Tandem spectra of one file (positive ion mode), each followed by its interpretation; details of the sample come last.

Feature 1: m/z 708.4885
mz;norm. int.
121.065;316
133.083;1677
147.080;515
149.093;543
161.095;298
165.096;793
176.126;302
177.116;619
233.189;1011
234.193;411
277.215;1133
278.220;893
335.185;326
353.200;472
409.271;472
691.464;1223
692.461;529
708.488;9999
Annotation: Ion formula C36H70NO12+; adduct and structure open. Confidence 0.98. RT 5.4 min.
Assigned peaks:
121.065 = C8H9O+
147.080 = C10H11O+
177.116 = C11H15NO+•
233.189 = C16H25O+
277.215 = C18H29O2+
335.185 = C19H27O5+
353.200 = C22H27NO3+•
691.464 = C36H67O12+ (loss of NH3)
692.461 = C35H66NO12+ (loss of CH4)
708.488 = C36H70NO12+ precursor

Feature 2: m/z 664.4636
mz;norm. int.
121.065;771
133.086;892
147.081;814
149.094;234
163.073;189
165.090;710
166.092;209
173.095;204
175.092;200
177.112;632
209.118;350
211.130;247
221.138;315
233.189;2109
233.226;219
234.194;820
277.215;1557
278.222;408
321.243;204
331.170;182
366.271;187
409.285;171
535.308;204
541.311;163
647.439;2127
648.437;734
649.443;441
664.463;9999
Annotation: Tentatively Oxtoxynol-10, CC(C)(C)CC(C)(C)c1ccc(OCCOCCOCCOCCOCCOCCOCCOCCOCCOCCO)cc1 (C34H62O11, [M+NH4]+). Class: Benzene and substituted derivatives. Confidence 0.58. RT 5.4 min.
Assigned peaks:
121.065 = C8H9O+
133.086 = C6H13O3+
147.081 = C10H11O+
165.090 = C10H13O2+
173.095 = C12H13O+
177.112 = C8H17O4+
209.118 = C12H17O3+
221.138 = C10H21O5+
233.189 = C16H25O+
233.226 = C17H29+
277.215 = C18H29O2+
278.222 = C18H30O2+•
321.243 = C20H33O3+
331.170 = C23H23O2+
535.308 = C26H47O11+ (loss of C8H19N)
647.439 = C34H63O11+ (loss of NH3)
664.463 = C34H66NO11+ precursor
Ranked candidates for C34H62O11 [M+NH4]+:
Oxtoxynol-10, CC(C)(C)CC(C)(C)c1ccc(OCCOCCOCCOCCOCCOCCOCCOCCOCCOCCO)cc1: 0.58
CCCCCCCCc1ccc(OCCOCCOCCOCCOCCOCCOCCOCCOCCOCCO)cc1: 0.10
CCCCCC(C)(C)c1ccc(OCCOCCOCCOCCOCCOCCOCCOCCOCCOCCO)cc1: 0.04
none of these: 0.28

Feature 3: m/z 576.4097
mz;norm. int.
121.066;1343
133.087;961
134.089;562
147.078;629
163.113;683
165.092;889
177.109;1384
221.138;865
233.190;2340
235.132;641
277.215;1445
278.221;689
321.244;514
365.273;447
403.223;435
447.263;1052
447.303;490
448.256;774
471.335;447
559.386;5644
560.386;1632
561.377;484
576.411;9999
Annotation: Likely Anapoe-X-114, CC(C)(C)CC(C)(C)c1ccc(OCCOCCOCCOCCOCCOCCOCCOCCO)cc1 (C30H54O9, [M+NH4]+). Class: Benzene and substituted derivatives. Confidence 0.73. RT 5.4 min.
Assigned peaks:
121.066 = C8H9O+
133.087 = C6H13O3+ (piece *CCOCCOCCO)
165.092 = C10H13O2+
221.138 = C10H21O5+ (piece *CCOCCOCCOCCOCCO)
233.190 = C16H25O+ (piece *CCOc1ccc(C(C)(C)CC(C)(C)C)cc1)
235.132 = C14H19O3+
277.215 = C18H29O2+ (piece *CCOCCOc1ccc(C(C)(C)CC(C)(C)C)cc1)
448.256 = C21H38NO9+ (loss of C9H20)
559.386 = C30H55O9+ (loss of NH3)
576.411 = C30H58NO9+ precursor
Ranked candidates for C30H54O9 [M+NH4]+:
Anapoe-X-114, CC(C)(C)CC(C)(C)c1ccc(OCCOCCOCCOCCOCCOCCOCCOCCO)cc1: 0.73
CCCCCCCCc1ccc(OCCOCCOCCOCCOCCOCCOCCOCCO)cc1: 0.04
none of these: 0.23

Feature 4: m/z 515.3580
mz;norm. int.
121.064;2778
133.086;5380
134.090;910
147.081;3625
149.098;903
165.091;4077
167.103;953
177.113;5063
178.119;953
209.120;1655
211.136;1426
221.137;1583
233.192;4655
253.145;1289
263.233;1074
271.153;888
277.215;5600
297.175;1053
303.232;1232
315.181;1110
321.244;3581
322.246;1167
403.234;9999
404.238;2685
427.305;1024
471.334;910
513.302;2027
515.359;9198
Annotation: Tentatively CC(C)(C)CC(C)(C)c1ccc(OCCOCCOCCOCCOCCOCCOCCO)cc1 (C28H50O8, [M+H]+). Class: Benzene and substituted derivatives. Confidence 0.62. RT 5.5 min.
Assigned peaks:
121.064 = C8H9O+
147.081 = C10H11O+
165.091 = C10H13O2+
271.153 = C14H23O5+
277.215 = C18H29O2+
315.181 = C16H27O6+
321.244 = C20H33O3+ (loss of C8H18O5)
403.234 = C20H35O8+ (loss of C8H16)
427.305 = C24H43O6+ (loss of C4H8O2)
471.334 = C26H47O7+ (loss of C2H4O)
515.359 = C28H51O8+ precursor
Ranked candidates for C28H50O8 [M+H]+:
CC(C)(C)CC(C)(C)c1ccc(OCCOCCOCCOCCOCCOCCOCCO)cc1: 0.62
none of these: 0.38

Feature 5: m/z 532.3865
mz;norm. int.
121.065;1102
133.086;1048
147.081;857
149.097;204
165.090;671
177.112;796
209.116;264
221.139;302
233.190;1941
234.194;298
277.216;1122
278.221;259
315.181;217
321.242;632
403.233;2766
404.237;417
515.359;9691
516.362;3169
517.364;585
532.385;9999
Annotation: Likely CC(C)(C)CC(C)(C)c1ccc(OCCOCCOCCOCCOCCOCCOCCO)cc1 (C28H50O8, [M+NH4]+). Class: Benzene and substituted derivatives. Confidence 0.76. RT 5.5 min.
Assigned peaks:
121.065 = C8H9O+
147.081 = C10H11O+
165.090 = C10H13O2+
233.190 = C16H25O+ (piece *CCOc1ccc(C(C)(C)CC(C)(C)C)cc1)
277.216 = C18H29O2+ (piece *CCOCCOc1ccc(C(C)(C)CC(C)(C)C)cc1)
403.233 = C20H35O8+ (piece *c1ccc(OCCOCCOCCOCCOCCOCCOCCO)cc1)
515.359 = C28H51O8+ (loss of NH3)
532.385 = C28H54NO8+ precursor
Ranked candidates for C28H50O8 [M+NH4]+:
CC(C)(C)CC(C)(C)c1ccc(OCCOCCOCCOCCOCCOCCOCCO)cc1: 0.76
CCCCCC(C)(C)c1ccc(OCCOCCOCCOCCOCCOCCOCCO)cc1: 0.04
none of these: 0.20

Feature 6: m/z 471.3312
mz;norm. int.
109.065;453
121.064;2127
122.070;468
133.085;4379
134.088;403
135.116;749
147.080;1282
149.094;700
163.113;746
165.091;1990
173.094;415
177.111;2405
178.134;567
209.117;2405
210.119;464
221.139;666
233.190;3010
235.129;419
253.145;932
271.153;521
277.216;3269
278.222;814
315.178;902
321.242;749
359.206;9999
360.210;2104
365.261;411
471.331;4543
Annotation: Tentatively CC(C)(C)CC(C)(C)c1ccc(OCCOCCOCCOCCOCCOCCO)cc1 (C26H46O7, [M+H]+). Class: Benzene and substituted derivatives. Confidence 0.59. RT 5.5 min.
Assigned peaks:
109.065 = C7H9O+
121.064 = C8H9O+
135.116 = C10H15+
147.080 = C10H11O+
165.091 = C10H13O2+
209.117 = C12H17O3+
233.190 = C16H25O+
253.145 = C14H21O4+
271.153 = C14H23O5+
277.216 = C18H29O2+ (loss of C8H18O5)
321.242 = C20H33O3+ (loss of C6H14O4)
359.206 = C18H31O7+ (loss of C8H16)
471.331 = C26H47O7+ precursor
Ranked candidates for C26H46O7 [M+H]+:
CC(C)(C)CC(C)(C)c1ccc(OCCOCCOCCOCCOCCOCCO)cc1: 0.59
none of these: 0.41

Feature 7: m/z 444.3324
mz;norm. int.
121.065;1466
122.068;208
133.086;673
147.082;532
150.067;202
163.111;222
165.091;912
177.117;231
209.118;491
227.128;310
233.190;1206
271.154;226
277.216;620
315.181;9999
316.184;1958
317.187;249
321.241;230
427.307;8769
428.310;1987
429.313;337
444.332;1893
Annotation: Likely CC(C)(C)CC(C)(C)c1ccc(OCCOCCOCCOCCOCCO)cc1 (C24H42O6, [M+NH4]+). Class: Benzene and substituted derivatives. Confidence 0.75. RT 5.5 min.
Assigned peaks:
121.065 = C8H9O+
165.091 = C10H13O2+
209.118 = C12H17O3+
233.190 = C16H25O+ (piece *CCOc1ccc(C(C)(C)CC(C)(C)C)cc1)
315.181 = C16H27O6+ (piece *c1ccc(OCCOCCOCCOCCOCCO)cc1)
427.307 = C24H43O6+ (loss of NH3)
444.332 = C24H46NO6+ precursor
Ranked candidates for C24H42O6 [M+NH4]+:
CC(C)(C)CC(C)(C)c1ccc(OCCOCCOCCOCCOCCO)cc1: 0.75
CCCCCC(C)(C)c1ccc(OCCOCCOCCOCCOCCO)cc1: 0.05
none of these: 0.20

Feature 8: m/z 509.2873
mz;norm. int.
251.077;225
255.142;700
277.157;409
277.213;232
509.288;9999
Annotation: Likely formula C26H46O7 ([M+K]+, ion C26H46KO7+). Another ion of the same compound would help confirm this. Confidence 0.72. RT 5.5 min.
Assigned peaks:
255.142 = C10H23O7+
509.288 = C26H46KO7+ precursor

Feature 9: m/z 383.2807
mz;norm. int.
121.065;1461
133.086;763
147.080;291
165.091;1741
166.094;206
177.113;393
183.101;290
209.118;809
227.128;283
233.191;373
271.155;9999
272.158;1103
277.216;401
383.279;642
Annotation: Tentatively Triton X-45(n=4), CC(C)(C)CC(C)(C)c1ccc(OCCOCCOCCOCCO)cc1 (C22H38O5, [M+H]+). Class: Benzene and substituted derivatives. Confidence 0.70. RT 5.6 min.
Assigned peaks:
121.065 = C8H9O+
165.091 = C10H13O2+
209.118 = C12H17O3+ (loss of C10H22O2)
271.155 = C14H23O5+ (loss of C8H16)
277.216 = C18H29O2+ (loss of C4H10O3)
383.279 = C22H39O5+ precursor
Ranked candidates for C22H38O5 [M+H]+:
Triton X-45(n=4), CC(C)(C)CC(C)(C)c1ccc(OCCOCCOCCOCCO)cc1: 0.70
CCCCCC(C)(C)c1ccc(OCCOCCOCCOCCO)cc1: 0.04
none of these: 0.26

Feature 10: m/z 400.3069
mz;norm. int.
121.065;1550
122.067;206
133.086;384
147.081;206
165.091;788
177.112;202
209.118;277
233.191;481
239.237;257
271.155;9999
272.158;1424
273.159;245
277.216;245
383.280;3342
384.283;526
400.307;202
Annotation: Tentatively Triton X-45(n=4), CC(C)(C)CC(C)(C)c1ccc(OCCOCCOCCOCCO)cc1 (C22H38O5, [M+NH4]+). Class: Benzene and substituted derivatives. Confidence 0.68. RT 5.6 min.
Assigned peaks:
121.065 = C8H9O+
165.091 = C10H13O2+
271.155 = C14H23O5+ (loss of C8H19N)
383.280 = C22H39O5+ (loss of NH3)
400.307 = C22H42NO5+ precursor
Ranked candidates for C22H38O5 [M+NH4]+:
Triton X-45(n=4), CC(C)(C)CC(C)(C)c1ccc(OCCOCCOCCOCCO)cc1: 0.68
CCCCCC(C)(C)c1ccc(OCCOCCOCCOCCO)cc1: 0.03
none of these: 0.29

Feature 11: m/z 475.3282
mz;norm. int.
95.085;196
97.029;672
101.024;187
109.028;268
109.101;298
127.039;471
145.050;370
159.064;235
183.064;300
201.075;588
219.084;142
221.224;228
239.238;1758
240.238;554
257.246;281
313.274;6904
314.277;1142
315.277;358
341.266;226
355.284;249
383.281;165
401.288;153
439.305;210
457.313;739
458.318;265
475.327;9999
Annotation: Ion formula probably C25H47O8+. A better scan would help confirm this. Confidence 0.55. RT 5.8 min.
Assigned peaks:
97.029 = C5H5O2+
109.101 = C8H13+
127.039 = C6H7O3+
145.050 = C6H9O4+
201.075 = C9H13O5+
239.238 = C16H31O+
257.246 = C16H33O2+
313.274 = C19H37O3+ (loss of C6H10O5)
457.313 = C25H45O7+ (loss of H2O)
475.327 = C25H47O8+ precursor

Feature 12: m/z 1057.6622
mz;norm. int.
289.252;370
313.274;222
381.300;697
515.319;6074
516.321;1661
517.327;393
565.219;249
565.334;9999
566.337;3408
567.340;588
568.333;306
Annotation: Ion formula probably C53H89N10O12+. Another ion of the same compound would help confirm this. Much of the strong signal is not assigned to this ion. RT 6.0 min.

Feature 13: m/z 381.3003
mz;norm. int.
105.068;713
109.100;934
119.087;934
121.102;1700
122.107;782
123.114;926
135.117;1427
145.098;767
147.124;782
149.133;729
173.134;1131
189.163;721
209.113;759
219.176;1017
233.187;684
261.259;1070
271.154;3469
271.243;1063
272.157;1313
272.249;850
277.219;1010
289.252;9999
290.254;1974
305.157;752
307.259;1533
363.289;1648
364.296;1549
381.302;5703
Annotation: Likely formula C23H40O4 ([M+H]+, ion C23H41O4+). Confidence 0.81. RT 6.0 min.
Assigned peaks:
109.100 = C8H13+
121.102 = C9H13+
135.117 = C10H15+
149.133 = C11H17+
189.163 = C14H21+ (loss of C9H20O4)
219.176 = C15H23O+ (loss of C8H18O3)
261.259 = C19H33+ (loss of C4H8O4)
271.243 = C20H31+ (loss of C3H10O4)
289.252 = C20H33O+ (loss of C3H8O3)
363.289 = C23H39O3+ (loss of H2O)
364.296 = C23H40O3+•
381.302 = C23H41O4+ precursor

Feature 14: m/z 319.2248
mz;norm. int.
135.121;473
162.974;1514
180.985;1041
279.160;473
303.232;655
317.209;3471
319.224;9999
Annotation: Ion formula probably C18H32NaO3+. RT 6.3 min.

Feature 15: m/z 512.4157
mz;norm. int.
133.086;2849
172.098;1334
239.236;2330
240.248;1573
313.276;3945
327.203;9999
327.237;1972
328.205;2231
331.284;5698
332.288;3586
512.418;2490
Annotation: Likely Dodecylheptaglycol, CCCCCCCCCCCCOCCOCCOCCOCCOCCOCCOCCO or a close isomer (C26H54O8, [M+NH4]+). RT 6.4 min.

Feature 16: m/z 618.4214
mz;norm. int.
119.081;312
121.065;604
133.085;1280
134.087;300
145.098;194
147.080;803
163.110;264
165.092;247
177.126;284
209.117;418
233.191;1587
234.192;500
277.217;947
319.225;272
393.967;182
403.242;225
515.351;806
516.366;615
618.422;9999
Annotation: Ion formula probably C32H60NO10+. Confidence 0.61. RT 6.4 min.
Assigned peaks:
121.065 = C8H9O+
133.085 = C6H13O3+
147.080 = C10H11O+
165.092 = C10H13O2+
177.126 = C12H17O+
209.117 = C12H17O3+
233.191 = C16H25O+
277.217 = C18H29O2+
319.225 = C20H31O3+
618.422 = C32H60NO10+ precursor
Ranked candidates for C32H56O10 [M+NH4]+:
CCCCCCCCc1ccc(OCCOCCOCCOCCOCCOCCOCCOCCC(=O)OC)cc1: 0.21
COC(=O)CCOCCOCCOCCOCCOCCOCCOCCOc1ccc(C(C)(C)CC(C)(C)C)cc1 (in silico): 0.04
none of these: 0.75

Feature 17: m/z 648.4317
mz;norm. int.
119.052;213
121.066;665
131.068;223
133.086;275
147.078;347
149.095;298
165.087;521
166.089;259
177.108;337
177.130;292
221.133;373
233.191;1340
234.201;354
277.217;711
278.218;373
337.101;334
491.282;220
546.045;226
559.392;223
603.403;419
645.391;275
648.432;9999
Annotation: Ion formula C33H62NO11+; adduct and structure open. A better scan would help confirm this. RT 6.5 min.

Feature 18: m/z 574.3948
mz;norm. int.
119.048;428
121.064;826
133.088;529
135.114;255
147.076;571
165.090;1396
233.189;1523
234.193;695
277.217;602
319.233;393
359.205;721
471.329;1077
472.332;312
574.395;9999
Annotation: Ion formula probably C30H56NO9+. Confidence 0.54. RT 6.5 min.
Assigned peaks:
121.064 = C8H9O+
165.090 = C10H13O2+
233.189 = C16H25O+
277.217 = C18H29O2+
359.205 = C18H31O7+
471.329 = C26H47O7+ (loss of C4H9NO2)
574.395 = C30H56NO9+ precursor

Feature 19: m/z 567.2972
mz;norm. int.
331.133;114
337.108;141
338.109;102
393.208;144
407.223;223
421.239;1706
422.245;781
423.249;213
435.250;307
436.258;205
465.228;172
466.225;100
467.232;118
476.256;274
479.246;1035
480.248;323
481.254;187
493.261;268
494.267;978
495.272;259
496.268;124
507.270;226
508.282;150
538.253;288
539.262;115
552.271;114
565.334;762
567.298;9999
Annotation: Likely formula C34H38N4O4 ([M+H]+, ion C34H39N4O4+). Class: Tetrapyrroles and derivatives. Confidence 0.86. RT 6.7 min.
Assigned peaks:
331.133 = C22H19O3+
337.108 = C21H13N4O+
421.239 = C28H29N4+ (loss of C6H10O4)
435.250 = C28H35O4+ (loss of C6H4N4)
436.258 = C26H34N3O3+ (loss of C8H5NO)
465.228 = C29H29N4O2+ (loss of C5H10O2)
467.232 = C30H31N2O3+ (loss of C4H8N2O)
479.246 = C30H31N4O2+ (loss of C4H8O2)
493.261 = C31H33N4O2+ (loss of C3H6O2)
494.267 = C33H36NO3+ (loss of CH3N3O)
539.262 = C32H35N4O4+ (loss of C2H4)
567.298 = C34H39N4O4+ precursor

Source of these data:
Organism: Cyanobacteria
MS platform: maXis
Study design: A library of fractions from cyanobacterial collections was profiled by LC-MS/MS for natural product discovery on plates 32, 33 and 34. Runs are fractions of different collections plus solvent blanks; no experimental groups are compared.
Data set: Cyanobacteria Plate 32 33 34
